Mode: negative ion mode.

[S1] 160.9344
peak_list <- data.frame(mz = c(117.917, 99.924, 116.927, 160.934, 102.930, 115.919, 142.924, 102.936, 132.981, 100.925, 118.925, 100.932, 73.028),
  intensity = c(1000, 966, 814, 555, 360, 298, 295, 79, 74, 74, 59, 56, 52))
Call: Likely inorganic or metal-containing ion. Confidence 0.80. The spectrum may be mixed. Eluted at 183 s. CE 21.5.

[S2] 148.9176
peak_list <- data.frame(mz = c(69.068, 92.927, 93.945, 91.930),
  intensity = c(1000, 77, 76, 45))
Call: Likely inorganic or metal-containing ion. A better scan would help confirm this. Confidence 0.78. Eluted at 177 s. CE 21.5.

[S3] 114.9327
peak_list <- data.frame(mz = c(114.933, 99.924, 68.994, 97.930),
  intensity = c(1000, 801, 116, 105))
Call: Likely inorganic or metal-containing ion. A better scan would help confirm this. Confidence 0.78. Eluted at 180 s. CE 21.5.

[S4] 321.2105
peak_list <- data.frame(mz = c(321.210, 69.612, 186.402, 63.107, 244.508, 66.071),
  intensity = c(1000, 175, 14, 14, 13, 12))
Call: Best ion formula, uncertain: C16H33O4S-. A better scan would help confirm this. Eluted at 178 s. CE 21.5.

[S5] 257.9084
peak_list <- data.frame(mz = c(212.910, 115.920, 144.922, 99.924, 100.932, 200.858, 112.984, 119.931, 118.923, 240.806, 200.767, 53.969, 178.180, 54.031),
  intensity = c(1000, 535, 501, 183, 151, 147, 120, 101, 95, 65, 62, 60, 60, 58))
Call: Likely inorganic or metal-containing ion. Confidence 0.80. Eluted at 175 s. CE 21.5.

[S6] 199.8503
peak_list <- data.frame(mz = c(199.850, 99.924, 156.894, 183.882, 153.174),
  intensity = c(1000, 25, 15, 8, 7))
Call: Likely inorganic or metal-containing ion. Confidence 0.65. Eluted at 184 s. CE 21.5.

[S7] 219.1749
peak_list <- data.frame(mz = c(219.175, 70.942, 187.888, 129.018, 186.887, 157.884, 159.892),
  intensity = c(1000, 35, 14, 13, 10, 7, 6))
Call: Likely inorganic or metal-containing ion. A better scan would help confirm this. Confidence 0.78. Eluted at 180 s. CE 21.5.

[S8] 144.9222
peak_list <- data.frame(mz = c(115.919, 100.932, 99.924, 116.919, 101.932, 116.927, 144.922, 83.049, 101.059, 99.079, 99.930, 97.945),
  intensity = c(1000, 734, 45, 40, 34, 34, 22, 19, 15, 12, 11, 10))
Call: Likely inorganic or metal-containing ion. Confidence 0.80. Eluted at 178 s. CE 21.5.

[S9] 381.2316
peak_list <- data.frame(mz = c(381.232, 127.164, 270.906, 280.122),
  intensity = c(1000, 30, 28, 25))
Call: Best ion formula, uncertain: C18H37O6S-. Another ion of the same compound would help confirm this. Eluted at 175 s. CE 21.5.

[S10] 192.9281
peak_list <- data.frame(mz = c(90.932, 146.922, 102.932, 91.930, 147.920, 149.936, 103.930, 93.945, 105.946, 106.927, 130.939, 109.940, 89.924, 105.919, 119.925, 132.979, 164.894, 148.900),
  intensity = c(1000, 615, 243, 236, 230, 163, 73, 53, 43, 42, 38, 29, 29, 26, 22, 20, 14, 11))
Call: Likely inorganic or metal-containing ion. Confidence 0.80. Eluted at 176 s. CE 21.5.

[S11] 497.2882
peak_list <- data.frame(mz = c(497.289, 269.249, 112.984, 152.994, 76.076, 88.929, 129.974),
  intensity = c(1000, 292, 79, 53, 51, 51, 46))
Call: Ion formula C23H46O9P-; adduct and structure open. Eluted at 178 s. CE 21.5.

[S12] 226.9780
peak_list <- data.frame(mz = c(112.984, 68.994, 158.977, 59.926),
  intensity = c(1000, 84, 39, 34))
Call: Likely inorganic or metal-containing ion. A better scan would help confirm this. Confidence 0.78. Eluted at 177 s. CE 21.5.

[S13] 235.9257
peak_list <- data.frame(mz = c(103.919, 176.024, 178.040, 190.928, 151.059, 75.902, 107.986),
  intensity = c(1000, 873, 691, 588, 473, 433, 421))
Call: Likely inorganic or metal-containing ion. A better scan would help confirm this. Confidence 0.78. Eluted at 177 s. CE 21.5.

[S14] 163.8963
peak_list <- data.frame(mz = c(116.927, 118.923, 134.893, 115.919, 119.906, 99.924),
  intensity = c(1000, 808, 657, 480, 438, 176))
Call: Likely inorganic or metal-containing ion. Confidence 0.80. Eluted at 179 s. CE 21.5.

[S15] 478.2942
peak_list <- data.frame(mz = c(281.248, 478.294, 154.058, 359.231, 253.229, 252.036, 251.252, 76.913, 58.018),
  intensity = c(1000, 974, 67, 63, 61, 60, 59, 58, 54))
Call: Probably LPE 18:1, C23H46NO7P, as [M-H]-. Confidence 0.72. Eluted at 185 s. CE 21.5.
Annotated peaks: 281.248 = C18H33O2-; 478.294 = C23H45NO7P- (precursor)

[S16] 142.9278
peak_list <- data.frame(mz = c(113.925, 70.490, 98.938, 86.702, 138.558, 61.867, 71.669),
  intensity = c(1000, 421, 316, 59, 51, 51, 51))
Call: Likely inorganic or metal-containing ion. A better scan would help confirm this. Confidence 0.78. Eluted at 184 s. CE 21.5.

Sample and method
Organism or sample type: Solanum lycopersicum
Mass spectrometer: Thermo Q Exactive Plus Orbitrap
Study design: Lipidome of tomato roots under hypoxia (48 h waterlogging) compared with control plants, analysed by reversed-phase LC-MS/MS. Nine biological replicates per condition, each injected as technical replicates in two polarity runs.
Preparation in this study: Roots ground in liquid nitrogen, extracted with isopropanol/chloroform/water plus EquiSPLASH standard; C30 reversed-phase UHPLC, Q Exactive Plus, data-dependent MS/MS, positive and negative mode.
Treatment: control (no waterlogging)
Strain: Moneymaker
Method: C30 reversed phase, negative mode
Extract: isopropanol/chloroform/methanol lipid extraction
Material: roots
Data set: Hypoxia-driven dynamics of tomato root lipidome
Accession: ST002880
